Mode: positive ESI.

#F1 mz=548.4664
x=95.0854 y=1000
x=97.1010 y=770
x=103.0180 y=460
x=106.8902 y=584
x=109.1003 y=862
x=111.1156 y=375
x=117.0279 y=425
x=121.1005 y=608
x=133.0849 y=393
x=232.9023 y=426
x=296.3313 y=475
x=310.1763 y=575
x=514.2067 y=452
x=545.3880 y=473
Best ion formula, uncertain: C34H62NO4+. Retention time: 75.9 min.
Assigned peaks: 95.0854 = C7H11+; 97.1010 = C7H13+; 109.1003 = C8H13+; 111.1156 = C8H15+; 121.1005 = C9H13+; 296.3313 = C20H42N+

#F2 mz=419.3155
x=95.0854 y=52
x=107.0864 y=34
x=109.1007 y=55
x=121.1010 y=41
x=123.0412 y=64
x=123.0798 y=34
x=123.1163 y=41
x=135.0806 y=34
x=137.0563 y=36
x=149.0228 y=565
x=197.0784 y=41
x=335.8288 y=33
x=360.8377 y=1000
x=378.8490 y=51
Likely formula C26H42O4 ([M+H]+, ion C26H43O4+). Some main peaks are unassigned, so the spectrum may be mixed. Retention time: 78.3 min.

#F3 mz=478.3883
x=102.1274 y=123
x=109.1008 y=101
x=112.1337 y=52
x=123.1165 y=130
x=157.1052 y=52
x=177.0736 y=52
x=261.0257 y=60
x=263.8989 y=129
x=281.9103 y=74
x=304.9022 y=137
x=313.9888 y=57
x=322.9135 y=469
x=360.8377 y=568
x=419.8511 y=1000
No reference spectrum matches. Formula: undetermined. Small ions: 123.1165 C9H15+, 109.1008 C8H13+, 102.1274 C6H16N+. Retention time: 76.6 min.

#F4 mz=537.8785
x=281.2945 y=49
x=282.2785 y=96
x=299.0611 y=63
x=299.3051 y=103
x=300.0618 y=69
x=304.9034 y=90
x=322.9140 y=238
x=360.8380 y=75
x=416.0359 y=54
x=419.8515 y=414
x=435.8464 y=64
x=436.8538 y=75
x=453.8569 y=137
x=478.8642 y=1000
Reads as inorganic or metal-containing ion. Retention time: 77.6 min.

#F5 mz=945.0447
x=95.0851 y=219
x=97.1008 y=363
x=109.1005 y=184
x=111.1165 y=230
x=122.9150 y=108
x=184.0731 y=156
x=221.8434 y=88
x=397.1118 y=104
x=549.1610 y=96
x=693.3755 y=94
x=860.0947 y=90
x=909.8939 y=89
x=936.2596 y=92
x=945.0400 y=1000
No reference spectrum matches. Formula: undetermined. Small ions: 111.1165 C8H15+, 109.1005 C8H13+, 97.1008 C7H13+, 95.0851 C7H11+. Retention time: 74.7 min.

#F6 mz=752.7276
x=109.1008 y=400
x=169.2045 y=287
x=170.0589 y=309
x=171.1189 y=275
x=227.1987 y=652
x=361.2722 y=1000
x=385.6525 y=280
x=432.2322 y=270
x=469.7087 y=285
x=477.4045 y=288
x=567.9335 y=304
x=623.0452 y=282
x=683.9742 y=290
Best ion formula, uncertain: C51H94NO2+. Retention time: 74.9 min.

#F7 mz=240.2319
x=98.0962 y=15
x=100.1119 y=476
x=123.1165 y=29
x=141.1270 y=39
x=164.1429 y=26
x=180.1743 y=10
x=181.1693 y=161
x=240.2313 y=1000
Likely formula C15H29NO ([M+H]+, ion C15H30NO+). Retention time: 75.3 min.
Assigned peaks: 100.1119 = C6H14N+; 123.1165 = C9H15+; 141.1270 = C9H17O+ (loss of C6H13N); 240.2313 = C15H30NO+ (precursor)

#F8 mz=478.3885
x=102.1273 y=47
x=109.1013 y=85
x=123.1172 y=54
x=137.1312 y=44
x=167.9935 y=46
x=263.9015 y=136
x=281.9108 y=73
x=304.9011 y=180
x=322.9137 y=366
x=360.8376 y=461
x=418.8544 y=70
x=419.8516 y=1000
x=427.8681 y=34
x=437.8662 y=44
Best ion formula, uncertain: C29H52NO4+. This scan alone may not settle the call. Some main peaks are unassigned, so the spectrum may be mixed. Retention time: 77.7 min.

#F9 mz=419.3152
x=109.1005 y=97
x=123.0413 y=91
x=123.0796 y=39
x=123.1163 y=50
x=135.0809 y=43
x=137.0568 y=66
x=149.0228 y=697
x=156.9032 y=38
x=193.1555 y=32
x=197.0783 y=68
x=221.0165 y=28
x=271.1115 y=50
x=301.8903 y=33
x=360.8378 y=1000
Likely formula C26H42O4 ([M+H]+, ion C26H43O4+). Retention time: 77.2 min.

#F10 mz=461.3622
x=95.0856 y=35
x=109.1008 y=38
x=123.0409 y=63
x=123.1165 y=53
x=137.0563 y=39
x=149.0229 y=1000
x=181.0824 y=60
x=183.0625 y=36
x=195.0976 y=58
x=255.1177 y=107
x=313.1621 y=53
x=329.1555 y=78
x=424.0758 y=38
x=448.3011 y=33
Likely formula C29H48O4 ([M+H]+, ion C29H49O4+). Likely class: Benzene and substituted derivatives. This scan alone may not settle the call. Retention time: 78.5 min.
Assigned peaks: 123.1165 = C9H15+; 149.0229 = C8H5O3+
Possible structures for C29H48O4 [M+H]+ (probability): 1-O-decyl 2-O-undecyl benzene-1,2-dicarboxylate, CCCCCCCCCCCOC(=O)c1ccccc1C(=O)OCCCCCCCCCC 0.11; 2-henicosoxycarbonylbenzoic acid, CCCCCCCCCCCCCCCCCCCCCOC(=O)c1ccccc1C(=O)O 0.10; none of these 0.79

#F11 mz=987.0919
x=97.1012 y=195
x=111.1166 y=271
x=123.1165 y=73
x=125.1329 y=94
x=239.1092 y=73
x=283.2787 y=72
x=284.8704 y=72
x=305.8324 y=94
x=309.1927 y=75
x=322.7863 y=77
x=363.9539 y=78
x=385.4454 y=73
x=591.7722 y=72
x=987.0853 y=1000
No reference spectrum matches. Formula: undetermined. Small ions: 125.1329 C9H17+, 123.1165 C9H15+, 111.1166 C8H15+, 97.1012 C7H13+. Retention time: 76.3 min.

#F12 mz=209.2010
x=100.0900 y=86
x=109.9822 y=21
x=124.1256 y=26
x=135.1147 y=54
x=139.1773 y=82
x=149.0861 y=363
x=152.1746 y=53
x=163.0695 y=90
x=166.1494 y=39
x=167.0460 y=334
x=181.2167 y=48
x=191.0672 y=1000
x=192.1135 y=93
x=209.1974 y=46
Ion formula C13H25N2+; adduct and structure open. This scan alone may not settle the call. Some main peaks are unassigned, so the spectrum may be mixed. Retention time: 75.0 min.

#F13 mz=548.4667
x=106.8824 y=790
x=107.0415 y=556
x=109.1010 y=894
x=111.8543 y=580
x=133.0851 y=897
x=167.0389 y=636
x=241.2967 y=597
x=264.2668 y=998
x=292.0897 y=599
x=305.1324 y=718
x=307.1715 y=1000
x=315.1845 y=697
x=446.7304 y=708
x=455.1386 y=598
Best ion formula, uncertain: C34H62NO4+. Retention time: 76.9 min.

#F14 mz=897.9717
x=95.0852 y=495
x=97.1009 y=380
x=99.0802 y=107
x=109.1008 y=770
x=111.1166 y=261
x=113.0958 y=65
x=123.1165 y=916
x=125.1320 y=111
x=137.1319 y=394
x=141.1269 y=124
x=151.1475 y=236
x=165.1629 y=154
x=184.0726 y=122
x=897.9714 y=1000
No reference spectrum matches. Formula: undetermined. Small ions: 165.1629 C12H21+, 151.1475 C11H19+, 137.1319 C10H17+, 125.1320 C9H17+, 123.1165 C9H15+, 111.1166 C8H15+, 109.1008 C8H13+, 97.1009 C7H13+, 95.0852 C7H11+. Retention time: 74.8 min.

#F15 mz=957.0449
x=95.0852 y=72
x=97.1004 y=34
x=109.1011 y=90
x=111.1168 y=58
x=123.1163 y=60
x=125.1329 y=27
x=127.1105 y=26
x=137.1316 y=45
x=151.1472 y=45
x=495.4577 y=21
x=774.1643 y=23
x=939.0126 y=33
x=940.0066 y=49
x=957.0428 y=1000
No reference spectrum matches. Formula: undetermined. Small ions: 151.1472 C11H19+, 137.1316 C10H17+, 125.1329 C9H17+, 123.1163 C9H15+, 111.1168 C8H15+, 109.1011 C8H13+, 97.1004 C7H13+, 95.0852 C7H11+. Retention time: 75.4 min.

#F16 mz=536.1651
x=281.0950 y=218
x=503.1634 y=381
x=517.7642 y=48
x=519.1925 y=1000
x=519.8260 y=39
Reads as siloxane background ion. This scan alone may not settle the call. Retention time: 76.3 min.

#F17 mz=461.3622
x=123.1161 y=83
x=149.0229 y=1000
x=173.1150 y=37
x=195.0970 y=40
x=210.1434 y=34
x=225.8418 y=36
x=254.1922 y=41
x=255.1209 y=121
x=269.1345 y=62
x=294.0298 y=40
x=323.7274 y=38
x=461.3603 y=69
Likely formula C29H48O4 ([M+H]+, ion C29H49O4+). Likely class: Benzene and substituted derivatives. This scan alone may not settle the call. Retention time: 76.2 min.
Assigned peaks: 123.1161 = C9H15+; 149.0229 = C8H5O3+; 461.3603 = C29H49O4+ (precursor)
Possible structures for C29H48O4 [M+H]+ (probability): 1-O-decyl 2-O-undecyl benzene-1,2-dicarboxylate, CCCCCCCCCCCOC(=O)c1ccccc1C(=O)OCCCCCCCCCC 0.18; 2-henicosoxycarbonylbenzoic acid, CCCCCCCCCCCCCCCCCCCCCOC(=O)c1ccccc1C(=O)O 0.07; 1-O-decyl 2-O-(9-methyldecyl) benzene-1,2-dicarboxylate, CCCCCCCCCCOC(=O)c1ccccc1C(=O)OCCCCCCCCC(C)C 0.03; none of these 0.72

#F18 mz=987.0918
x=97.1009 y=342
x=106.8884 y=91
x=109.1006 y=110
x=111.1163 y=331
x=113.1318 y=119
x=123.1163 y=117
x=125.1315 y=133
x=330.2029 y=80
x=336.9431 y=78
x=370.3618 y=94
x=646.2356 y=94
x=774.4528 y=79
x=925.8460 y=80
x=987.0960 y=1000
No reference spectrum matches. Formula: undetermined. Small ions: 125.1315 C9H17+, 123.1163 C9H15+, 113.1318 C8H17+, 111.1163 C8H15+, 109.1006 C8H13+, 97.1009 C7H13+. Retention time: 75.3 min.

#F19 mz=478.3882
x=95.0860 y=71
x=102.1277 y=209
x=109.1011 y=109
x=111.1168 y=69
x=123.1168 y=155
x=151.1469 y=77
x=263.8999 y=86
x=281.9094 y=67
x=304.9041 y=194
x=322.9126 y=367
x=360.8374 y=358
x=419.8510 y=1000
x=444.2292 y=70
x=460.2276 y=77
Best ion formula, uncertain: C29H52NO4+. This scan alone may not settle the call. Retention time: 75.5 min.

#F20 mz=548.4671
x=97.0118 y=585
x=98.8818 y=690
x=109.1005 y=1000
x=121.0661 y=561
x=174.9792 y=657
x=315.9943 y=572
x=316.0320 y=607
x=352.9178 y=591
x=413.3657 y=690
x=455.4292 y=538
Best ion formula, uncertain: C34H62NO4+. This scan alone may not settle the call. Retention time: 78.0 min.

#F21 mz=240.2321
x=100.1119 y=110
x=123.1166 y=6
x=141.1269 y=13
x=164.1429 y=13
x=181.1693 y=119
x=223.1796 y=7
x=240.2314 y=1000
Best ion formula, uncertain: C15H30NO+. Retention time: 77.5 min.

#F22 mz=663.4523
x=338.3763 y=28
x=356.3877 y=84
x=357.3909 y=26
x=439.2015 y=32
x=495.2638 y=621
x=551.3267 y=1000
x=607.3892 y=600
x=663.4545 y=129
[M+H]+ of C42H63O4P; probably Tris(2,4-di-tert-butylphenyl)phosphate, CC(C)(C)c1ccc(OP(=O)(Oc2ccc(C(C)(C)C)cc2C(C)(C)C)Oc2ccc(C(C)(C)C)cc2C(C)(C)C)c(C(C)(C)C)c1 or a near isomer. Likely class: Organic phosphoric acids and derivatives. Retention time: 75.1 min.
Assigned peaks: 495.2638 = C30H40O4P+; 551.3267 = C34H48O4P+; 607.3892 = C38H56O4P+ (loss of C4H8); 663.4545 = C42H64O4P+ (precursor)
Possible structures for C42H63O4P [M+H]+ (probability): Tris(2,4-di-tert-butylphenyl)phosphate, CC(C)(C)c1ccc(OP(=O)(Oc2ccc(C(C)(C)C)cc2C(C)(C)C)Oc2ccc(C(C)(C)C)cc2C(C)(C)C)c(C(C)(C)C)c1 0.49; tris(3,5-ditert-butylphenyl) phosphate, CC(C)(C)c1cc(OP(=O)(Oc2cc(C(C)(C)C)cc(C(C)(C)C)c2)Oc2cc(C(C)(C)C)cc(C(C)(C)C)c2)cc(C(C)(C)C)c1 0.04; none of these 0.47

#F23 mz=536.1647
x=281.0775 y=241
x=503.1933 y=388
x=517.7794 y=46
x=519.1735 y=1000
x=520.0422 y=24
Reads as siloxane background ion. This scan alone may not settle the call. Retention time: 77.3 min.

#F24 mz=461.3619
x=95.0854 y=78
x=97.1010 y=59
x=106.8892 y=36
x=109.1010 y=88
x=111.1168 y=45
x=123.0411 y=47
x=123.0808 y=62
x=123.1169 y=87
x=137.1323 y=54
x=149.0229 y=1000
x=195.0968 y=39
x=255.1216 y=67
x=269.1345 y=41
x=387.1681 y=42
Best ion formula, uncertain: C29H49O4+. This scan alone may not settle the call. Retention time: 75.2 min.
Assigned peaks: 95.0854 = C7H11+; 97.1010 = C7H13+; 109.1010 = C8H13+; 111.1168 = C8H15+; 123.0808 = C8H11O+; 123.1169 = C9H15+; 137.1323 = C10H17+; 149.0229 = C8H5O3+
Possible structures for C29H48O4 [M+H]+ (probability): 1-O-decyl 2-O-undecyl benzene-1,2-dicarboxylate, CCCCCCCCCCCOC(=O)c1ccccc1C(=O)OCCCCCCCCCC 0.11; none of these 0.89

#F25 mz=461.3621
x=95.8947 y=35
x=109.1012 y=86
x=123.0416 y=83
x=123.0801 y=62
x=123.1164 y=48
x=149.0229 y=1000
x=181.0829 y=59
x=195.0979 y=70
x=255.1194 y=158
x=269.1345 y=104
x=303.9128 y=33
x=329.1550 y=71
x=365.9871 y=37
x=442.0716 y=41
[M+H]+ of C29H48O4; a weak lead is 1-O-decyl 2-O-(9-methyldecyl) benzene-1,2-dicarboxylate, CCCCCCCCCCOC(=O)c1ccccc1C(=O)OCCCCCCCCC(C)C or something close to it. Likely class: Benzene and substituted derivatives. This scan alone may not settle the call. Retention time: 77.4 min.
Assigned peaks: 109.1012 = C8H13+; 123.0801 = C8H11O+; 123.1164 = C9H15+; 149.0229 = C8H5O3+
Possible structures for C29H48O4 [M+H]+ (probability): 1-O-decyl 2-O-undecyl benzene-1,2-dicarboxylate, CCCCCCCCCCCOC(=O)c1ccccc1C(=O)OCCCCCCCCCC 0.22; CCCCCCCCCCCCCCOC(=O)c1ccccc1C(=O)OC(C(C)C)C(C)C 0.04; 2-O-heptan-2-yl 1-O-tetradecyl benzene-1,2-dicarboxylate, CCCCCCCCCCCCCCOC(=O)c1ccccc1C(=O)OC(C)CCCCC 0.03; 1-O-decyl 2-O-(9-methyldecyl) benzene-1,2-dicarboxylate, CCCCCCCCCCOC(=O)c1ccccc1C(=O)OCCCCCCCCC(C)C 0.03; none of these 0.68

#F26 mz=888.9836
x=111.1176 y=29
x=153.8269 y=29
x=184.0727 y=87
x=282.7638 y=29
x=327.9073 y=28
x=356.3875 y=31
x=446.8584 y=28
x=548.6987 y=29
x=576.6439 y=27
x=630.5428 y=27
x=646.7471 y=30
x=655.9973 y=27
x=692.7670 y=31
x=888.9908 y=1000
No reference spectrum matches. Formula: undetermined. Small ions: 111.1176 C8H15+. Retention time: 74.8 min.

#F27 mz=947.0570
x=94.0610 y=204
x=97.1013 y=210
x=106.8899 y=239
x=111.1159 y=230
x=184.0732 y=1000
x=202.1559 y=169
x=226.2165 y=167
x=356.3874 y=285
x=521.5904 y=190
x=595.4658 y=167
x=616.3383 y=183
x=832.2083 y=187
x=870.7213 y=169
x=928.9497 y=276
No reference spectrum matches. Formula: undetermined. Small ions: 111.1159 C8H15+, 97.1013 C7H13+. Retention time: 74.8 min.

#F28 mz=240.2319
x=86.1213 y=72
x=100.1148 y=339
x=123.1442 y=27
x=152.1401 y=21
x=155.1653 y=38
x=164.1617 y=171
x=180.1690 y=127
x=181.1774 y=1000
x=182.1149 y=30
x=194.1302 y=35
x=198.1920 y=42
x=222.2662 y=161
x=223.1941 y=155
Best ion formula, uncertain: C15H30NO+. This scan alone may not settle the call. Some main peaks are unassigned, so the spectrum may be mixed. Retention time: 76.4 min.

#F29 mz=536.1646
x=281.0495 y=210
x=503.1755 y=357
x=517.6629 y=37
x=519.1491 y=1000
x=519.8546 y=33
Reads as siloxane background ion. This scan alone may not settle the call. Retention time: 75.2 min.

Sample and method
Sample origin: Homo sapiens
MS platform: LTQ Orbitrap Velos
Preparation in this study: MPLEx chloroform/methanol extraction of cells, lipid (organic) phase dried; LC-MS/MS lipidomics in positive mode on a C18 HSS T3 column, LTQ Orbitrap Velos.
Material: primary lung fibroblasts
Treatment: mock infection (control)
Time: 12 h
Method: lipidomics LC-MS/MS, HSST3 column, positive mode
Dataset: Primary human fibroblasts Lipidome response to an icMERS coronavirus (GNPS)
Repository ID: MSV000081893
